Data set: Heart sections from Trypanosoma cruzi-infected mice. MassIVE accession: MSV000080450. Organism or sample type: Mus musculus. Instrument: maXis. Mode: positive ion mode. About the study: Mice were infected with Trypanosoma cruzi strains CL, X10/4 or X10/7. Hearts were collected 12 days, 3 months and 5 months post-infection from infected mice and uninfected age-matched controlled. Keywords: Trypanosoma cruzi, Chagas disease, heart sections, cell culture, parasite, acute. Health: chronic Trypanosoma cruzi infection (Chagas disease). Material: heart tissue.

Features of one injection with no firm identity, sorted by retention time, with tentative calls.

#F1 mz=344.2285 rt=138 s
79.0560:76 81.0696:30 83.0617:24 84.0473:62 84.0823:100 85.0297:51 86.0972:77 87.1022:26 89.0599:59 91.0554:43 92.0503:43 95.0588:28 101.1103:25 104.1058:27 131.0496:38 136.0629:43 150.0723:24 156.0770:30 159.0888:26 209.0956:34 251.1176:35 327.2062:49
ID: Best ion formula, uncertain: C14H34NO8+. A better scan would help confirm this.

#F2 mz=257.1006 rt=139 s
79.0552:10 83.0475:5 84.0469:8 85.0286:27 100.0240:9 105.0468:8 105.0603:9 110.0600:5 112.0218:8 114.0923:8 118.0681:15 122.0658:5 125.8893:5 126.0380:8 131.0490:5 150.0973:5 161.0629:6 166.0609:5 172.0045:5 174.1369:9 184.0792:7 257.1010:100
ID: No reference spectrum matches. No confident formula. Low-mass fragments fit 79.0552 C6H7+.

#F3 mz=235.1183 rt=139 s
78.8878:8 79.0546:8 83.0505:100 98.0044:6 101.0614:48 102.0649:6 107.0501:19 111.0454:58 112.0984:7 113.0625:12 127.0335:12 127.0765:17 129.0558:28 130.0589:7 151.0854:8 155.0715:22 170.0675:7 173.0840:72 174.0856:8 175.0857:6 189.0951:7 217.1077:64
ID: Tentatively bis(2-hydroxyethyl) hexanedioate, O=C(CCCCC(=O)OCCO)OCCO (C10H18O6, [M+H]+). Class: Fatty Acyls.
Peaks:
- 217.1077 C10H17O5+
- 155.0715 C8H11O3+
- 129.0558 C6H9O3+
- 127.0765 C7H11O2+
- 111.0454 C6H7O2+
- 107.0501 C7H7O+
- 101.0614 C5H9O2+
- 83.0505 C5H7O+
- 79.0546 C6H7+
Candidates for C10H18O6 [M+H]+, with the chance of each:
- bis(2-hydroxyethyl) hexanedioate, O=C(CCCCC(=O)OCCO)OCCO (0.67)
- something else (0.33)

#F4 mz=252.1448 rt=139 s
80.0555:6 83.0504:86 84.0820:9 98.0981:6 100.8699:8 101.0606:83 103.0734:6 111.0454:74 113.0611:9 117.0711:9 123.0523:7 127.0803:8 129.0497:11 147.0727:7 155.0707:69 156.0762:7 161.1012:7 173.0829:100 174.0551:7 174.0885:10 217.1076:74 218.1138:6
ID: Tentatively 6-[2-(2-hydroxyethoxy)ethoxy]-6-oxohexanoic acid, O=C(O)CCCCC(=O)OCCOCCO (C10H18O6, [M+NH4]+).
Peaks:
- 217.1076 C10H17O5+
- 173.0829 C8H13O4+
- 155.0707 C8H11O3+
- 117.0711 C9H9+
- 113.0611 C6H9O2+
- 111.0454 C6H7O2+
- 101.0606 C5H9O2+
- 83.0504 C5H7O+
Candidates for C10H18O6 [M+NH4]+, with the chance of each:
- 6-[2-(2-hydroxyethoxy)ethoxy]-6-oxohexanoic acid, O=C(O)CCCCC(=O)OCCOCCO (0.59)
- bis(2-hydroxyethyl) hexanedioate, O=C(CCCCC(=O)OCCO)OCCO (0.15)
- something else (0.26)

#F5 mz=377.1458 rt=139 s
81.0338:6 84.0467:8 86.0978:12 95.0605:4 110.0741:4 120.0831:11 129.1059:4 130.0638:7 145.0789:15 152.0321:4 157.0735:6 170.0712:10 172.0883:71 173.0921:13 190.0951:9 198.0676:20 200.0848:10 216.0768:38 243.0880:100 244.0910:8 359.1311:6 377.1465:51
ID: Likely Riboflavin, Cc1cc2nc3c(=O)[nH]c(=O)nc-3n(CC(O)C(O)C(O)CO)c2cc1C (C17H20N4O6, [M+H]+). Class: Pteridines and derivatives.
Peaks:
- 377.1465 precursor
- 359.1311 C17H19N4O5+
- 216.0768 C11H10N3O2+
- 198.0676 C11H8N3O+
- 172.0883 C10H10N3+
- 170.0712 C10H8N3+
- 130.0638 C9H8N+
- 95.0605 C5H7N2+
- 86.0978 C5H12N+
- 81.0338 C5H5O+
Candidates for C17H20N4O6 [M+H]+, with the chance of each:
- Riboflavin, Cc1cc2nc3c(=O)[nH]c(=O)nc-3n(CC(O)C(O)C(O)CO)c2cc1C (0.85)
- something else (0.15)

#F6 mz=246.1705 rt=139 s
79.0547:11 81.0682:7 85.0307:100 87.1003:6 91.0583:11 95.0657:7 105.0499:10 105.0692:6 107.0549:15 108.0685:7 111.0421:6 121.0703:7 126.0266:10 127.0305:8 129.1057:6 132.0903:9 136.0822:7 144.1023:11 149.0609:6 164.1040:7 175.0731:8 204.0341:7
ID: Best ion formula, uncertain: C12H24NO4+. Much of the strong signal is not assigned to this ion.

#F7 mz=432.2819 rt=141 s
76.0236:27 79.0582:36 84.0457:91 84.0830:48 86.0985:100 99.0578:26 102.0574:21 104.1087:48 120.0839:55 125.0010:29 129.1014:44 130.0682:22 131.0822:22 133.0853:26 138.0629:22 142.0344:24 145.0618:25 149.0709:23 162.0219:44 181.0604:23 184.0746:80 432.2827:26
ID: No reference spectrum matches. No confident formula. Low-mass fragments fit 104.1087 C5H14NO+, 84.0457 C4H6NO+. Possible markers: 104.1087 (choline), 84.0457 (glutamate or glutamine fragment).

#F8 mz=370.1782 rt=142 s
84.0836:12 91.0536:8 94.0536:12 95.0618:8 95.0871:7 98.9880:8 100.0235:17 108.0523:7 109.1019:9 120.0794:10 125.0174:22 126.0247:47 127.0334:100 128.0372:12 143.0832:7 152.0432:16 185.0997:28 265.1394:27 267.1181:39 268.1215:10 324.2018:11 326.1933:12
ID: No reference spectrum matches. No confident formula. Low-mass fragments fit 109.1019 C8H13+, 95.0871 C7H11+, 95.0618 C5H7N2+.

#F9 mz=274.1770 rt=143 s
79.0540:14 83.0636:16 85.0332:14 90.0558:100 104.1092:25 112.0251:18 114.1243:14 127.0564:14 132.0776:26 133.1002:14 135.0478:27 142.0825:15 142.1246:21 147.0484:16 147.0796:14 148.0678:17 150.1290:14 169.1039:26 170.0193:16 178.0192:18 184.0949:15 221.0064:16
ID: Best ion formula, uncertain: C12H24N3O4+. A better scan would help confirm this.

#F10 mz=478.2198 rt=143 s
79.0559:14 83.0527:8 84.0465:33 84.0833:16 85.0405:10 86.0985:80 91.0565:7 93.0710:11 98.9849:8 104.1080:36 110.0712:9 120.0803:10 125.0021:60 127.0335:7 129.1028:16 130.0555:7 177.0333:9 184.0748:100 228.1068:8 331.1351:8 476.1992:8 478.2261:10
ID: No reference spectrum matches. No confident formula. Low-mass fragments fit 104.1080 C5H14NO+, 93.0710 C7H9+, 85.0405 C3H5N2O+, 79.0559 C6H7+. Possible markers: 104.1080 (choline).

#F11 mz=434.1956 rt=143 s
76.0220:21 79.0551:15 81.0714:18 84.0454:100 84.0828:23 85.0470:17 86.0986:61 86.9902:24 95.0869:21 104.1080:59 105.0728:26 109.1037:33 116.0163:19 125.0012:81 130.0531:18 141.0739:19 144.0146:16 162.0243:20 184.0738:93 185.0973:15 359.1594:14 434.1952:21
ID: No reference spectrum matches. No confident formula. Precursor loses C2H5NO2 to 359.1594. Low-mass fragments fit 104.1080 C5H14NO+, 95.0869 C7H11+, 84.0454 C4H6NO+, 81.0714 C6H9+, 79.0551 C6H7+. Possible markers: 104.1080 (choline), 84.0454 (glutamate or glutamine fragment).

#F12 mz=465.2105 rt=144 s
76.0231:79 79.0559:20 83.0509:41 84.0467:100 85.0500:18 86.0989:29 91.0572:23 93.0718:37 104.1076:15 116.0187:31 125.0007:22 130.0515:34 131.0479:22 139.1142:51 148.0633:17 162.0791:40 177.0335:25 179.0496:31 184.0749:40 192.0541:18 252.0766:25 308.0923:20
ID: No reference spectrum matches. No confident formula. Low-mass fragments fit 104.1076 C5H14NO+, 93.0718 C7H9+, 83.0509 C5H7O+, 79.0559 C6H7+.

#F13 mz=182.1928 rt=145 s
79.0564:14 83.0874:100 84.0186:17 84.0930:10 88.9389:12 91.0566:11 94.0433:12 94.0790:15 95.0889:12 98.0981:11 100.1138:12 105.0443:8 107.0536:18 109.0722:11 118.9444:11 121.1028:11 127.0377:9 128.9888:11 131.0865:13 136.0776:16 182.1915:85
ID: Ion formula C12H24N+; adduct and structure open. A better scan would help confirm this.

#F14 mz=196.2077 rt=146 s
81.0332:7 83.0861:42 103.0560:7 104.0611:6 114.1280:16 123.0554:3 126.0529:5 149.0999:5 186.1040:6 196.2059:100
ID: Tentatively N,N-Dicyclohexylmethylamine, CN(C1CCCCC1)C1CCCCC1 (C13H25N, [M+H]+).
Peaks:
- 196.2059 precursor
- 114.1280 C7H16N+
- 83.0861 C6H11+
Candidates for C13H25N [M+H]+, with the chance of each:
- N,N-Dicyclohexylmethylamine, CN(C1CCCCC1)C1CCCCC1 (0.64)
- something else (0.36)

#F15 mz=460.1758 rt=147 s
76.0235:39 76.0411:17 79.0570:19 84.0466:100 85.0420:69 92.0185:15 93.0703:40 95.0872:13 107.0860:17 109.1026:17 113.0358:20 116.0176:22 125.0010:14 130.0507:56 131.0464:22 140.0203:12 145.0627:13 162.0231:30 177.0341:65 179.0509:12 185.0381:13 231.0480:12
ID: Best ion formula, uncertain: C19H30N3O8S+.
Peaks:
- 162.0231 C5H8NO3S+
- 145.0627 C5H9N2O3+
- 140.0203 C2H6NO6+
- 131.0464 C4H7N2O3+
- 130.0507 C5H8NO3+
- 116.0176 C4H6NOS+
- 113.0358 C4H5N2O2+
- 109.1026 C8H13+
- 107.0860 C8H11+
- 95.0872 C7H11+
- 93.0703 C7H9+
- 76.0411 C2H6NO2+
- 76.0235 C2H6NS+
Candidates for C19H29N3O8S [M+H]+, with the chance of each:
- CCC=CC=CC(CC(=O)O)SCC(NC(=O)CCC(N)C(=O)O)C(=O)NCC(=O)O (in silico) (0.10)
- something else (0.90)

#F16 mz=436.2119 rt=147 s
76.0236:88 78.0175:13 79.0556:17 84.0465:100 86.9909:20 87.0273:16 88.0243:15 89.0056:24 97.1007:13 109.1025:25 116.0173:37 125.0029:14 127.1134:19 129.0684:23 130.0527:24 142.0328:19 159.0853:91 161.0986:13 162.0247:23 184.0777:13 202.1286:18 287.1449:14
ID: Ion C18H34N3O7S+, likely [M+H]+ of C18H33N3O7S; structure open.
Peaks:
- 202.1286 C10H20NOS+
- 161.0986 C8H17OS+
- 159.0853 C8H15OS+
- 142.0328 C6H8NOS+
- 129.0684 C10H9+
- 127.1134 C8H15O+
- 116.0173 C4H6NOS+
- 109.1025 C8H13+
- 97.1007 C7H13+
- 89.0056 C3H5OS+
- 87.0273 C4H7S+
- 86.9909 C3H3OS+
- 79.0556 C6H7+
- 78.0175 CH4NO3+
Candidates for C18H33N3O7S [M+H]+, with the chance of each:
- NC(CCC(=O)NC(CSCCCCCCCCO)C(=O)NCC(=O)O)C(=O)O (in silico) (0.06)
- CCCCCC(CCO)SCC(NC(=O)CCC(N)C(=O)O)C(=O)NCC(=O)O (in silico) (0.05)
- Glutamyl-S-(C8H17O)-cysteinylglycine, CCCCCCCC(O)SCC(NC(=O)CCC(N)C(=O)O)C(=O)NCC(=O)O (0.03)
- something else (0.86)

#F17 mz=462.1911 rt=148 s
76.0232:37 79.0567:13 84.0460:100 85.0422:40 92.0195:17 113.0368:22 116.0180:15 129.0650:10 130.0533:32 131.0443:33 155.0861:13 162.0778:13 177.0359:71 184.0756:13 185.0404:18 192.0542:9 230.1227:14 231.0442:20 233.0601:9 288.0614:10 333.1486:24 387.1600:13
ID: Ion C19H32N3O8S+, likely [M+H]+ of C19H31N3O8S; structure open. Class: Carboxylic acids and derivatives.
Peaks:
- 387.1600 C17H27N2O6S+
- 333.1486 C14H25N2O5S+
- 230.1227 C11H20NO2S+
- 177.0359 C10H9OS+
- 162.0778 C6H12NO4+
- 155.0861 C12H11+
- 131.0443 C4H7N2O3+
- 129.0650 C5H9N2O2+
- 116.0180 C4H6NOS+
- 113.0368 C9H5+
- 84.0460 C4H6NO+
- 76.0232 C2H6NS+
Candidates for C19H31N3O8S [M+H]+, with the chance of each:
- CCCCCC1OC(=O)CC1SCC(NC(=O)CCC(N)C(=O)O)C(=O)NCC(=O)O (in silico) (0.08)
- CCCCC=CC(CC(=O)O)SCC(NC(=O)CCC(N)C(=O)O)C(=O)NCC(=O)O (in silico) (0.03)
- something else (0.89)

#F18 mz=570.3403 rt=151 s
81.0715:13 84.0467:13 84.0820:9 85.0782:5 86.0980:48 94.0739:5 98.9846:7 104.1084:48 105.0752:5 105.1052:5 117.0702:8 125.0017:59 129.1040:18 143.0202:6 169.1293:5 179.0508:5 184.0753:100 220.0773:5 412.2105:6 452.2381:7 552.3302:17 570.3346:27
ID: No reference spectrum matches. No confident formula. Precursor loses H2O to 552.3302. Low-mass fragments fit 129.1040 C6H13N2O+, 104.1084 C5H14NO+, 86.0980 C5H12N+, 84.0820 C5H10N+, 81.0715 C6H9+. Possible markers: 104.1084 (choline).

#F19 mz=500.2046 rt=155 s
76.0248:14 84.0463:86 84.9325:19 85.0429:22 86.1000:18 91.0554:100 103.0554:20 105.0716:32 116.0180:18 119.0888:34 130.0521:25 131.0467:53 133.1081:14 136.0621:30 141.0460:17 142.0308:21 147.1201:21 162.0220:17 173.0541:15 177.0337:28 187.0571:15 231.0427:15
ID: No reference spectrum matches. No confident formula. Low-mass fragments fit 173.0541 C6H9N2O4+, 84.0463 C4H6NO+. Possible markers: 84.0463 (glutamate or glutamine fragment).

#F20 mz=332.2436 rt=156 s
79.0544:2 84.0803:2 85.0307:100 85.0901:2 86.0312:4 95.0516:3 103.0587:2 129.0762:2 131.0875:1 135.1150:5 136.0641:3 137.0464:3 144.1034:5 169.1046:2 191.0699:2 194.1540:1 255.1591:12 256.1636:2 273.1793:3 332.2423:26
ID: Best ion formula, uncertain: C17H34NO5+. A better scan would help confirm this. Much of the strong signal is not assigned to this ion.

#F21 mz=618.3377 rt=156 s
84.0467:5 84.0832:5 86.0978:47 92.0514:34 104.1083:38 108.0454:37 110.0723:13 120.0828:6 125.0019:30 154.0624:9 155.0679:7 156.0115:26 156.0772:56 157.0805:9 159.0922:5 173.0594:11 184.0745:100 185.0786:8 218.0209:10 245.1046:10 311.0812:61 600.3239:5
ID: Tentatively the lipid PC 22:4;O2 (C30H52NO10P, [M+H]+).
Peaks:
- 600.3239 C30H51NO9P+
- 311.0812 C18H16O3P+
- 218.0209 C7H9NO5P+
- 156.0772 C4H15NO3P+
- 154.0624 C4H13NO3P+
- 120.0828 C8H10N+
- 108.0454 C6H6NO+
- 104.1083 C5H14NO+
- 92.0514 C6H6N+
- 86.0978 C5H12N+

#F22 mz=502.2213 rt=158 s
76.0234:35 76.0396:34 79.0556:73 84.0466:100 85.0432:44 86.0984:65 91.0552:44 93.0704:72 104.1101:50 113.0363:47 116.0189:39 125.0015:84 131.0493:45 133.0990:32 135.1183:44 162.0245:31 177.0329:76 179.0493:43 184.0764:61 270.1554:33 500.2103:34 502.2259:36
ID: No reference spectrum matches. No confident formula. Low-mass fragments fit 135.1183 C10H15+, 79.0556 C6H7+, 76.0396 C2H6NO2+.
